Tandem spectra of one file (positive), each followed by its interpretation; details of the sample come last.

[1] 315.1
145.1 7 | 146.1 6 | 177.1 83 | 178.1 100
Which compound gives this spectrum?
Ion formula probably C18H20NO4+. The selected precursor is its M+1 isotope peak. RT = 26.2 min Collision energy 35.

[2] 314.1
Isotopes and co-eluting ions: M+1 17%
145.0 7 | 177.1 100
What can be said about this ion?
Ion formula probably C18H20NO4+. This scan alone may not settle the call. RT = 26.3 min Collision energy 35.

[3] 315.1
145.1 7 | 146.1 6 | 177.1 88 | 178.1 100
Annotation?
Ion formula probably C18H20NO4+. The selected precursor is its M+1 isotope peak. RT = 26.3 min Collision energy 35.

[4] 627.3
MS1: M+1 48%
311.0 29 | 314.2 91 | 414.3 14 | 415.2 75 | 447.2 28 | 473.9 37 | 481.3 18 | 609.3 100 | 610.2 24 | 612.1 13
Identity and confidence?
Ion formula probably C36H39N2O8+. Another ion of the same compound would help confirm this. RT = 26.3 min Collision energy 35.

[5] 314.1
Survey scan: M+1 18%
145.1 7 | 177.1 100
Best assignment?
Ion formula probably C18H20NO4+. This scan alone may not settle the call. RT = 26.3 min Collision energy 35.

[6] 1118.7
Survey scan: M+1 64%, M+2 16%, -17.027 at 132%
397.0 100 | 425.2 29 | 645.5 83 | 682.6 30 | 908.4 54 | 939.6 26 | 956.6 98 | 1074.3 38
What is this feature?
Ion formula probably C60H96N9O11+. Another ion of the same compound would help confirm this. RT = 26.6 min Collision energy 35.

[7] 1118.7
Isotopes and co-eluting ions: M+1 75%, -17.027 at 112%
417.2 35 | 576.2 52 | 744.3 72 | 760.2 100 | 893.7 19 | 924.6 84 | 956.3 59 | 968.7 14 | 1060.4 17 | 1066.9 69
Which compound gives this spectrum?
Ion formula probably C60H96N9O11+. Another ion of the same compound would help confirm this. RT = 26.7 min Collision energy 35.

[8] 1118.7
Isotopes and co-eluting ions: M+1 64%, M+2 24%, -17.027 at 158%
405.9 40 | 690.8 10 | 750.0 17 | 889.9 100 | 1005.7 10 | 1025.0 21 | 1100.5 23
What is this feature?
Ion formula probably C60H96N9O11+. Another ion of the same compound would help confirm this. RT = 26.8 min Collision energy 35.

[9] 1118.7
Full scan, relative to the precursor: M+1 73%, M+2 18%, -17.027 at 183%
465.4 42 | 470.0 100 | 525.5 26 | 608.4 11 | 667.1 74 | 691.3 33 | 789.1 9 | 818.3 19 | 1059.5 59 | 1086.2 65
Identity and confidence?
Ion formula probably C60H96N9O11+. Another ion of the same compound would help confirm this. RT = 26.8 min Collision energy 35.

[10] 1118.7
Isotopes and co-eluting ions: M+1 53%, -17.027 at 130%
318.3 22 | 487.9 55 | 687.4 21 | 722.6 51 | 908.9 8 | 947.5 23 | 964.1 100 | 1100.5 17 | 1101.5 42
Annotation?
Ion formula probably C60H96N9O11+. Another ion of the same compound would help confirm this. RT = 26.9 min Collision energy 35.

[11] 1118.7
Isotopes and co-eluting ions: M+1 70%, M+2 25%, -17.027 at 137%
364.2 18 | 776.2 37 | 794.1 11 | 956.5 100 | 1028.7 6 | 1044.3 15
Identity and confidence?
Ion formula probably C60H96N9O11+. Another ion of the same compound would help confirm this. RT = 26.9 min Collision energy 35.

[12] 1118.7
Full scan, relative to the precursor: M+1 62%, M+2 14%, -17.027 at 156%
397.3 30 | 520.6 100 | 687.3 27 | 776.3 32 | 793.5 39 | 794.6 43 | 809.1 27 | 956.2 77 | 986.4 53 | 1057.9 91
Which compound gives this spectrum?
Ion formula probably C60H96N9O11+. Another ion of the same compound would help confirm this. RT = 26.9 min Collision energy 35.

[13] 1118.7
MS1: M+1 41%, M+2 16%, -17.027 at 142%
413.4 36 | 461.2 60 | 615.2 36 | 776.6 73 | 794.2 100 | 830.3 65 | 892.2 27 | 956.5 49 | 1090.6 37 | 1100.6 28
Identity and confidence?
Ion formula probably C60H96N9O11+. Another ion of the same compound would help confirm this. RT = 27.4 min Collision energy 35.

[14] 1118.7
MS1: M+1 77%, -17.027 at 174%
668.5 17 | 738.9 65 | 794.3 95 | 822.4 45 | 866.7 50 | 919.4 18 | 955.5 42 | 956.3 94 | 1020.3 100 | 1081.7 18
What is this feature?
Ion formula probably C60H96N9O11+. Another ion of the same compound would help confirm this. RT = 27.4 min Collision energy 35.

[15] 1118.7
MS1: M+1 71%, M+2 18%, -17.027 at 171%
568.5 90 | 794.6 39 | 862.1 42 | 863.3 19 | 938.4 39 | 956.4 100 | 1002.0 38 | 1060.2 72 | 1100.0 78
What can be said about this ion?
Ion formula probably C60H96N9O11+. Another ion of the same compound would help confirm this. RT = 27.4 min Collision energy 35.

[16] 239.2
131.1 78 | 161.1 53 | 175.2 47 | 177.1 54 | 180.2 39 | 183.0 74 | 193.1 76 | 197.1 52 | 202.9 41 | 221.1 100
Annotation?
Ion formula probably C14H27N2O+. Another ion of the same compound would help confirm this. RT = 27.5 min Collision energy 35.

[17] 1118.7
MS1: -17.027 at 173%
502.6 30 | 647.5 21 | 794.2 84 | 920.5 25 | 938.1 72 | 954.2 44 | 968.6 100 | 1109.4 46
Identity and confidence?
Ion formula probably C60H96N9O11+. Another ion of the same compound would help confirm this. RT = 27.5 min Collision energy 35.

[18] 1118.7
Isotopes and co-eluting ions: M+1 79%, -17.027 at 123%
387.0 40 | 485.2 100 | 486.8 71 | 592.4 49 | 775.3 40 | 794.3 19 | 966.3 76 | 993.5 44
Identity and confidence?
Ion formula probably C60H96N9O11+. Another ion of the same compound would help confirm this. RT = 27.5 min Collision energy 35.

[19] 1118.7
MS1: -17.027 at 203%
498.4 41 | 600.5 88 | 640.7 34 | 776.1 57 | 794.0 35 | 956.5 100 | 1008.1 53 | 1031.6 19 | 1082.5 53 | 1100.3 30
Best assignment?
Ion formula probably C60H96N9O11+. Another ion of the same compound would help confirm this. RT = 27.5 min Collision energy 35.

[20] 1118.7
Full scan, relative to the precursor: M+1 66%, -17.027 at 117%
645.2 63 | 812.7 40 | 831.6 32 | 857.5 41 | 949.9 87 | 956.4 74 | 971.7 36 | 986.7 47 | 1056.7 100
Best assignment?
Ion formula probably C60H96N9O11+. Another ion of the same compound would help confirm this. RT = 27.6 min Collision energy 35.

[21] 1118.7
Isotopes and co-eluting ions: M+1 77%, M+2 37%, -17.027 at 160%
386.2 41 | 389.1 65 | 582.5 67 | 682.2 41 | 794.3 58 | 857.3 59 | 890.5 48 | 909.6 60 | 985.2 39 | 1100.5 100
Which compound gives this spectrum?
Ion formula probably C60H96N9O11+. Another ion of the same compound would help confirm this. RT = 27.6 min Collision energy 35.

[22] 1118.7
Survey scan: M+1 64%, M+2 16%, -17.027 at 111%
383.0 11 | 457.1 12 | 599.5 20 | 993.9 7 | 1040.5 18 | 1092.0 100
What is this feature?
Ion formula probably C60H96N9O11+. Another ion of the same compound would help confirm this. RT = 27.7 min Collision energy 35.

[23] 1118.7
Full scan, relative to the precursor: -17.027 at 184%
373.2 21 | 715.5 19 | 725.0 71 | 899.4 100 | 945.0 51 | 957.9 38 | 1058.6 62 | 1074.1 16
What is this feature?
Ion formula probably C60H96N9O11+. Another ion of the same compound would help confirm this. RT = 27.7 min Collision energy 35.

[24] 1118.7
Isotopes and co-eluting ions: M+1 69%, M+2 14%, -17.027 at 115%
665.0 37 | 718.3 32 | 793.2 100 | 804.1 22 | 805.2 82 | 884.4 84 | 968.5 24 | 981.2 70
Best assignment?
Ion formula probably C60H96N9O11+. Another ion of the same compound would help confirm this. RT = 27.8 min Collision energy 35.

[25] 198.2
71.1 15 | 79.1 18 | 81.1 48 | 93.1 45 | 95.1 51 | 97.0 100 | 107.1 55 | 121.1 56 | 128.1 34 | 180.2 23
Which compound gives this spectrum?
Ion formula probably C12H24NO+. This scan alone may not settle the call. RT = 27.8 min Collision energy 35.

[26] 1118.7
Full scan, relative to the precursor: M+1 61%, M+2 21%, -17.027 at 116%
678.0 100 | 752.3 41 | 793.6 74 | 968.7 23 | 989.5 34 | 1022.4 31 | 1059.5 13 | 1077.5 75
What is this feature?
Ion formula probably C60H96N9O11+. Another ion of the same compound would help confirm this. RT = 27.8 min Collision energy 35.

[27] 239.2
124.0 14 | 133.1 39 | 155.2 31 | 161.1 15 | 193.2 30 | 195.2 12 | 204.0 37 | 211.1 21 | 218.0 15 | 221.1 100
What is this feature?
Ion formula probably C14H27N2O+. Another ion of the same compound would help confirm this. RT = 27.8 min Collision energy 35.

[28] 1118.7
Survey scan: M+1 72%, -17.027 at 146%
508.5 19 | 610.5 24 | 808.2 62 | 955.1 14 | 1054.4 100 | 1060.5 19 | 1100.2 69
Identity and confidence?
Ion formula probably C60H96N9O11+. Another ion of the same compound would help confirm this. RT = 27.8 min Collision energy 35.

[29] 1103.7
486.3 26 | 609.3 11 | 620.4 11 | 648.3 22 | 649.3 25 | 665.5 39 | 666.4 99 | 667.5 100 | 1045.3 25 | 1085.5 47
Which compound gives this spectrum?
Tentatively Aureobasidin A, CCC(C)C1NC(=O)C2CCCN2C(=O)C(Cc2ccccc2)N(C)C(=O)C(Cc2ccccc2)NC(=O)C(C(C)C)N(C)C(=O)C(C(C)CC)OC(=O)C(C(C)(C)O)N(C)C(=O)C(CC(C)C)NC(=O)C(C(C)C)N(C)C1=O or a related isomer (C60H92N8O11, [M+H]+). The selected precursor is its M+2 isotope peak. RT = 27.9 min Collision energy 35.

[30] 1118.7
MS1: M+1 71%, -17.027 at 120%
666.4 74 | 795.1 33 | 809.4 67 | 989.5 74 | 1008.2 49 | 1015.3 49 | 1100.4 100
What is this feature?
Ion formula probably C60H96N9O11+. Another ion of the same compound would help confirm this. RT = 27.9 min Collision energy 35.

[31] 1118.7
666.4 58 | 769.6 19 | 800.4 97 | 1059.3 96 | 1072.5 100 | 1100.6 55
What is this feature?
Ion formula probably C60H96N9O11+. Another ion of the same compound would help confirm this. RT = 27.9 min Collision energy 35.

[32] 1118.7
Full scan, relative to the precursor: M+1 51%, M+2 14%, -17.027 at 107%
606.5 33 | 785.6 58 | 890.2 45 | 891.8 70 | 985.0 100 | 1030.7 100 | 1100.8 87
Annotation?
Ion formula probably C60H96N9O11+. Another ion of the same compound would help confirm this. RT = 27.9 min Collision energy 35.

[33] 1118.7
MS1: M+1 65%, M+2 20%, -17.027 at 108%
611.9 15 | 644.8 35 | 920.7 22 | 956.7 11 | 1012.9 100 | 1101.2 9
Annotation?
Ion formula probably C60H96N9O11+. Another ion of the same compound would help confirm this. RT = 28.0 min Collision energy 35.

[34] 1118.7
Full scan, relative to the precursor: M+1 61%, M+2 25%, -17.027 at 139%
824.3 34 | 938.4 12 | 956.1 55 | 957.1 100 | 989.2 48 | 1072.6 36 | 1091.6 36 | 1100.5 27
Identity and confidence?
Ion formula probably C60H96N9O11+. Another ion of the same compound would help confirm this. RT = 28.0 min Collision energy 35.

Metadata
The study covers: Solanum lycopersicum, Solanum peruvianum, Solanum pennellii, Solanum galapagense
MS platform: LTQ-FT (Thermo Fisher Scientific)
This injection: tissue: fruit; organism: Solanum peruvianum; cultivar: LA3858
Title: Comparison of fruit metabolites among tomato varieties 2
